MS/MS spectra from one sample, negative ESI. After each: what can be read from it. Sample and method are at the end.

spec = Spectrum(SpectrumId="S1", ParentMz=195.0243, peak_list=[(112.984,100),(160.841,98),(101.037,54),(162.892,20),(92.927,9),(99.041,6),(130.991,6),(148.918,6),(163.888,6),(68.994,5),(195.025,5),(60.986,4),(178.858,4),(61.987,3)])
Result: Reads as inorganic or metal-containing ion. The spectrum may be mixed. Elutes at 32.2 min. CE 21.5.

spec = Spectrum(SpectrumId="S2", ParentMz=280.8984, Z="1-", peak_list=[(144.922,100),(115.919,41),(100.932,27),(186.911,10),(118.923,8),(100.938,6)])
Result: Reads as inorganic or metal-containing ion. Elutes at 32.2 min. CE 21.5.

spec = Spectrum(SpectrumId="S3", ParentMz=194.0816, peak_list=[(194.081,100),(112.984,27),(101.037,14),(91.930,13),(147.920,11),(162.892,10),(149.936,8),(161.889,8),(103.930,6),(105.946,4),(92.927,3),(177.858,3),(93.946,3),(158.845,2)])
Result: Reads as inorganic or metal-containing ion. This scan alone may not settle the call. The spectrum may be mixed. Elutes at 32.2 min. CE 21.5.

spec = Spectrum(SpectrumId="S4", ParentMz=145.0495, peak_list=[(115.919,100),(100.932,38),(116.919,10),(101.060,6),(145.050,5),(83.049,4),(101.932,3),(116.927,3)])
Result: Reads as inorganic or metal-containing ion. The spectrum may be mixed. Elutes at 32.2 min. CE 21.5.

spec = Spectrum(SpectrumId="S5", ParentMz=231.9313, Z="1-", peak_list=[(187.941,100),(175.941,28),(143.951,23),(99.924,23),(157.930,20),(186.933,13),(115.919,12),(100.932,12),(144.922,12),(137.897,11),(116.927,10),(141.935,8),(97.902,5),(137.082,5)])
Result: Reads as inorganic or metal-containing ion. Elutes at 32.3 min. CE 21.5.

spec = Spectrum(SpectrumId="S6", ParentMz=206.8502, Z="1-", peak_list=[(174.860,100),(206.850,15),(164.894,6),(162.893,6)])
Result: Reads as inorganic or metal-containing ion. Elutes at 32.3 min. CE 21.5.

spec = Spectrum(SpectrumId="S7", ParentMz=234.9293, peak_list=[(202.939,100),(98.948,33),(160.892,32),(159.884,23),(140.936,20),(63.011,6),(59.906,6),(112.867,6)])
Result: Reads as inorganic or metal-containing ion. Elutes at 32.2 min. CE 21.5.

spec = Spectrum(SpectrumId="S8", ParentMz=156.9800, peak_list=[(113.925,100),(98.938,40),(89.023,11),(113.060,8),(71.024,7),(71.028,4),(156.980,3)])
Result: Reads as inorganic or metal-containing ion. Elutes at 32.3 min. CE 21.5.

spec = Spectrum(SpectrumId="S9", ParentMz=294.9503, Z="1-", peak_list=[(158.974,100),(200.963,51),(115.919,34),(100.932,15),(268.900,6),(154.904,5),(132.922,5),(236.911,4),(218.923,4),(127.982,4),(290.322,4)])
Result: Reads as inorganic or metal-containing ion. Elutes at 32.2 min. CE 21.5.

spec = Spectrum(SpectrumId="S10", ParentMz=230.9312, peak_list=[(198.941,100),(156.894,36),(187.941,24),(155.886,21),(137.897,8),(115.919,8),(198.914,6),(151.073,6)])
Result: Reads as inorganic or metal-containing ion. Elutes at 32.2 min. CE 21.5.

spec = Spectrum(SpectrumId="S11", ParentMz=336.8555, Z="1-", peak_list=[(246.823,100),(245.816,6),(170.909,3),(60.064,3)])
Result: Reads as inorganic or metal-containing ion. Elutes at 32.3 min. CE 21.5.

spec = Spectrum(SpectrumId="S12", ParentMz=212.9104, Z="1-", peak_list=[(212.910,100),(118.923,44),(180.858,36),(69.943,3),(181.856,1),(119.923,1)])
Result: Reads as inorganic or metal-containing ion. Elutes at 32.2 min. CE 21.5.

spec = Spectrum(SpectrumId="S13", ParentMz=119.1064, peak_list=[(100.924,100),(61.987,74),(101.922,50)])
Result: Reads as inorganic or metal-containing ion. This scan alone may not settle the call. The spectrum may be mixed. Elutes at 32.2 min. CE 21.5.

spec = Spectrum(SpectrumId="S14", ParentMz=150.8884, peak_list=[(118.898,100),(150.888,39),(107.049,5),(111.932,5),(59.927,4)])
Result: Reads as inorganic or metal-containing ion. This scan alone may not settle the call. Elutes at 32.3 min. CE 21.5.

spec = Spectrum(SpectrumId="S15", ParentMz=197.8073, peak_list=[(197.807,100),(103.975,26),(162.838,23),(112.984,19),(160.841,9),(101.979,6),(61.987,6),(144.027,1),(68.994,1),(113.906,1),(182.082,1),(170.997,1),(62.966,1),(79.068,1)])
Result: Reads as inorganic or metal-containing ion. Elutes at 32.2 min. CE 21.5.

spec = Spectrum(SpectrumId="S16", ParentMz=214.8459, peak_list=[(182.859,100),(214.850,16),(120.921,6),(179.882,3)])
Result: Reads as inorganic or metal-containing ion. The spectrum may be mixed. Elutes at 32.3 min. CE 21.5.

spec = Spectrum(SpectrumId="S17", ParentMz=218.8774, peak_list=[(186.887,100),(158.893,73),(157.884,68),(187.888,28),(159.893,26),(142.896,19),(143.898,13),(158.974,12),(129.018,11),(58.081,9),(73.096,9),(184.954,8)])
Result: Reads as inorganic or metal-containing ion. Elutes at 32.3 min. CE 21.5.

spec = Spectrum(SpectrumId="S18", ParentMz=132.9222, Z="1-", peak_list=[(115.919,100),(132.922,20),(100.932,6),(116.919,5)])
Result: Reads as inorganic or metal-containing ion. This scan alone may not settle the call. Elutes at 32.2 min. CE 21.5.

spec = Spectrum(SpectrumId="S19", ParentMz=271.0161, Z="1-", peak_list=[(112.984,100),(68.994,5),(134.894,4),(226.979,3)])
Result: Reads as inorganic or metal-containing ion. Elutes at 32.2 min. CE 21.5.

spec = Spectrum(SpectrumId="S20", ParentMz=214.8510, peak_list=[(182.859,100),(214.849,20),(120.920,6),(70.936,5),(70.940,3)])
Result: Reads as inorganic or metal-containing ion. This scan alone may not settle the call. The spectrum may be mixed. Elutes at 32.3 min. CE 21.5.

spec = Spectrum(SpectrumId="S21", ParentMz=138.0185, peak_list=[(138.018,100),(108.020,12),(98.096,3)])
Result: Reads as inorganic or metal-containing ion. This scan alone may not settle the call. Elutes at 32.2 min. CE 21.5.

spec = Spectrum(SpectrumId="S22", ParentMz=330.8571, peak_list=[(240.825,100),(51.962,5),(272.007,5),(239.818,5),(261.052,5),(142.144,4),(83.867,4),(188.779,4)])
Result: Reads as inorganic or metal-containing ion. Elutes at 32.2 min. CE 21.5.

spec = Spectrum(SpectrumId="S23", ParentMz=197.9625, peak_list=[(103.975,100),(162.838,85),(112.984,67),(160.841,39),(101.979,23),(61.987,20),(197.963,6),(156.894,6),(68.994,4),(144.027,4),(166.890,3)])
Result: Reads as inorganic or metal-containing ion. The spectrum may be mixed. Elutes at 32.2 min. CE 21.5.

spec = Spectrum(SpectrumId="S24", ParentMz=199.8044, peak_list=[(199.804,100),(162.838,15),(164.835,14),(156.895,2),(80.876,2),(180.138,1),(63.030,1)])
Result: Reads as inorganic or metal-containing ion. This scan alone may not settle the call. Elutes at 32.2 min. CE 21.5.

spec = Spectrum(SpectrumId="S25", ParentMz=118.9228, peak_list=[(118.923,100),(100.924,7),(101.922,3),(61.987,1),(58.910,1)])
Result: Reads as inorganic or metal-containing ion. The spectrum may be mixed. Elutes at 32.2 min. CE 21.5.

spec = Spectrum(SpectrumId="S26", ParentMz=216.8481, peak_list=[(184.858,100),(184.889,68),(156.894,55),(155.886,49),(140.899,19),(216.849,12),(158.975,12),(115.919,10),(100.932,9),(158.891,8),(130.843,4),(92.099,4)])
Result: Reads as inorganic or metal-containing ion. The spectrum may be mixed. Elutes at 32.2 min. CE 21.5.

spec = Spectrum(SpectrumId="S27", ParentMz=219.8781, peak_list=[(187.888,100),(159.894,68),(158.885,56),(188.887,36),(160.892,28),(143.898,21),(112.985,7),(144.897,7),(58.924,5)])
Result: Reads as inorganic or metal-containing ion. Elutes at 32.2 min. CE 21.5.

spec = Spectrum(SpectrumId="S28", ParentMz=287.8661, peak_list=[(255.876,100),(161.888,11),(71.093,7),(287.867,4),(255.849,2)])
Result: Reads as inorganic or metal-containing ion. This scan alone may not settle the call. Elutes at 32.3 min. CE 21.5.

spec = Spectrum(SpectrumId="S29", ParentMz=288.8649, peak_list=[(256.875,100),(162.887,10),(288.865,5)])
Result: Reads as inorganic or metal-containing ion. This scan alone may not settle the call. Elutes at 32.3 min. CE 21.5.

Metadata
Source: Solanum lycopersicum
Instrument: Thermo Q Exactive Plus Orbitrap
Run details: material: roots; strain: Moneymaker; extract: isopropanol/chloroform/methanol lipid extraction; method: C30 reversed phase, negative mode; treatment: hypoxia (48 h waterlogging); chromatography: Reversed phase; Thermo Accucore C30 (150 x 2.1mm,2.6um)
Title: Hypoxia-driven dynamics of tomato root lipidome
